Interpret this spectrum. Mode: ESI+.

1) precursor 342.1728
152.0538 ... 13
180.0459 ... 21
181.0529 ... 40 = C6H13O4S+
182.0627 ... 37 = C9H12NOS+
208.0791 ... 98 = C11H14NOS+
209.0827 ... 18
222.0935 ... 11 = C12H16NOS+
250.0885 ... 67
268.0996 ... 100 = C13H18NO3S+ (C4H10O lost)
269.1029 ... 14
Interpretation: Ion formula probably C17H28NO4S+. Retention 247 s.

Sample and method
The study covers: Homo sapiens, Rattus norvegicus
MS platform: maXis
Preparation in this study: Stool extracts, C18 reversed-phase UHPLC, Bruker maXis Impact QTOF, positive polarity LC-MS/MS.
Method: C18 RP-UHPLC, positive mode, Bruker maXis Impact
Material: stool
Data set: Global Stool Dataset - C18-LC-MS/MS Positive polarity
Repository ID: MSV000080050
